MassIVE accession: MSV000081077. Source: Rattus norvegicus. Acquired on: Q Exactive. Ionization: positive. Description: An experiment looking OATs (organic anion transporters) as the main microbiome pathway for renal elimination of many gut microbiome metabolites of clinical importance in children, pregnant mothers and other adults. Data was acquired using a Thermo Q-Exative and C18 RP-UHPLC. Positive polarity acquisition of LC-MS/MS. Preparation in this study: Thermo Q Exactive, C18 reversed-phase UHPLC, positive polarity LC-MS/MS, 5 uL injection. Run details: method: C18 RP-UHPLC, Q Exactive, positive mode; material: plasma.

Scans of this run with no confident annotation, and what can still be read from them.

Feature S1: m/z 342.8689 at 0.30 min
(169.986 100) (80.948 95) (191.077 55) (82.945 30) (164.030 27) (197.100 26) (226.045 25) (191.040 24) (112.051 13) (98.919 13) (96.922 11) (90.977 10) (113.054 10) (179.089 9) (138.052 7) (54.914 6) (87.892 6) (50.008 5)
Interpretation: Reads as inorganic or metal-containing ion. This scan alone may not settle the call.

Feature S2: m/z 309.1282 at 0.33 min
(130.050 100)(C5H8NO3+) (147.076 90)(C5H11N2O3+) (128.070 66)(C6H10NO2+) (84.081 34)(C5H10N+) (134.032 28) (84.044 27)(C4H6NO+) (85.028 24)(C4H5O2+) (126.055 24)(C6H8NO2+) (191.040 24) (250.079 23) (148.061 20)(C5H10NO4+) (130.087 20)(C6H12NO2+) (147.113 13)(C6H15N2O2+) (273.145 12) (225.087 12)(C10H13N2O4+ (loss of CH8O4)) (172.060 11)(C7H10NO4+) (80.948 11) (273.107 11)(C11H17N2O6+ (loss of 2 H2O)) (189.086 8) (131.053 8) (291.120 7)(C11H19N2O7+ (loss of H2O)) (146.082 7)(C6H12NO3+) (208.061 7)(C10H10NO4+) (291.153 7) (292.097 6) (200.042 6) (97.029 6)(C5H5O2+) (161.084 6)
Interpretation: Tentative composition C11H21N2O8+.

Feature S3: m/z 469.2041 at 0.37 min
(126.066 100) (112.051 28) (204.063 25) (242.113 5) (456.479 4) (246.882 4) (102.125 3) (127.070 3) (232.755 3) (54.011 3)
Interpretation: Low-mass fragments fit 126.066 C5H8N3O+, 112.051 C4H6N3O+.
